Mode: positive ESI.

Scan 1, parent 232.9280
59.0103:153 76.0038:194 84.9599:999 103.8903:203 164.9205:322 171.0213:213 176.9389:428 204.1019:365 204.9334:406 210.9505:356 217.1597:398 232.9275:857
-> Reads as inorganic or metal-containing ion. Elutes at 267 s.

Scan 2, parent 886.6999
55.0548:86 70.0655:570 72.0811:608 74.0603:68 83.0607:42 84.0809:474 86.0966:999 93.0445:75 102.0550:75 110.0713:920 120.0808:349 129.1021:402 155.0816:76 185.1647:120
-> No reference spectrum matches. No formula scored well. Small ions: 155.0816 C7H11N2O2+, 129.1021 C6H13N2O+, 120.0808 C8H10N+, 110.0713 C5H8N3+, 102.0550 C4H8NO2+, 93.0445 C5H5N2+, 86.0966 C5H12N+, 84.0809 C5H10N+, 74.0603 C3H8NO+, 72.0811 C4H10N+, 70.0655 C4H8N+, 55.0548 C4H7+. Elutes at 268 s.

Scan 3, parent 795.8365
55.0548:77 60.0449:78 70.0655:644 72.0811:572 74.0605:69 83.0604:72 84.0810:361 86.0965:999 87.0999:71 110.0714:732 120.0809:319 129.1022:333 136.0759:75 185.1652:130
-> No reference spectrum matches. No formula scored well. Small ions: 136.0759 C8H10NO+, 129.1022 C6H13N2O+, 120.0809 C8H10N+, 110.0714 C5H8N3+, 86.0965 C5H12N+, 84.0810 C5H10N+, 83.0604 C4H7N2+, 74.0605 C3H8NO+, 72.0811 C4H10N+, 70.0655 C4H8N+, 60.0449 C2H6NO+, 55.0548 C4H7+. Elutes at 270 s.

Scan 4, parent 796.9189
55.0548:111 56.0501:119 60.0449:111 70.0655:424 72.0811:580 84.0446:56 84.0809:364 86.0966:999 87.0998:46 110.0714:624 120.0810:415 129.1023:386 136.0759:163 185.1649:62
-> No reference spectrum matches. No formula scored well. Small ions: 136.0759 C8H10NO+, 129.1023 C6H13N2O+, 120.0810 C8H10N+, 110.0714 C5H8N3+, 86.0966 C5H12N+, 84.0809 C5H10N+, 84.0446 C4H6NO+, 72.0811 C4H10N+, 70.0655 C4H8N+, 60.0449 C2H6NO+, 56.0501 C3H6N+, 55.0548 C4H7+. Elutes at 283 s.

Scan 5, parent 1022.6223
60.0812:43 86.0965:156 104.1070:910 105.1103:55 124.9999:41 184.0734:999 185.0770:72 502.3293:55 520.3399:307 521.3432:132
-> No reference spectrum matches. No formula scored well. Small ions: 104.1070 C5H14NO+, 86.0965 C5H12N+. Elutes at 363 s.

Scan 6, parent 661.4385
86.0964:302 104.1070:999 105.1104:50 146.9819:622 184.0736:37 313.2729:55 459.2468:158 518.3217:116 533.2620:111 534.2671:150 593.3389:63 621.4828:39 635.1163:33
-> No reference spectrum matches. No formula scored well. Small ions: 104.1070 C5H14NO+, 86.0964 C5H12N+. Elutes at 372 s.

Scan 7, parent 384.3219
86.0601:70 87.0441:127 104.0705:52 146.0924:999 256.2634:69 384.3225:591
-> Likely formula C21H41N3O3 ([M+H]+, ion C21H42N3O3+). Class: Carboxylic acids and derivatives. Elutes at 399 s.
Peak assignments: 86.0601: C4H8NO+; 87.0441: C4H7O2+; 104.0705: C4H10NO2+; 146.0924: C5H12N3O2+; 256.2634: C16H34NO+; 384.3225: C21H42N3O3+ precursor
Possible structures for C21H41N3O3 [M+H]+ (probability): 15% CCCCCCCCCCCCCCCC(=O)NC(=N)N(C)CC(=O)OC (in silico); 85% something else

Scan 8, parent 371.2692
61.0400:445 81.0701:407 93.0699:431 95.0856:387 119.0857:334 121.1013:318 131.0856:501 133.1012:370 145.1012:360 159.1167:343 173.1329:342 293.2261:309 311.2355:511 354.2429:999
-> Best ion formula, uncertain: C23H35N2O2+. Elutes at 444 s.
Peak assignments: 81.0701: C6H9+; 93.0699: C7H9+; 95.0856: C7H11+; 119.0857: C9H11+; 121.1013: C9H13+; 131.0856: C10H11+; 133.1012: C10H13+; 145.1012: C11H13+; 159.1167: C12H15+; 173.1329: C13H17+; 293.2261: C22H29+ (loss of CH6N2O2); 354.2429: C23H32NO2+ (loss of NH3)
Possible structures for C23H34N2O2 [M+H]+ (probability): 20% CCC=CCC=CCC=CCC=CCC=CCC=CCCC(=O)NC(N)=O (in silico); 80% something else

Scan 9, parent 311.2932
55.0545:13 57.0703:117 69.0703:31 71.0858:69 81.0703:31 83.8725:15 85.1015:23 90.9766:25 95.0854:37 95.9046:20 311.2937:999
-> Best ion formula, uncertain: C20H39O2+. Elutes at 468 s.
Peak assignments: 55.0545: C4H7+; 57.0703: C4H9+; 69.0703: C5H9+; 71.0858: C5H11+; 81.0703: C6H9+; 85.1015: C6H13+; 95.0854: C7H11+; 311.2937: C20H39O2+ precursor
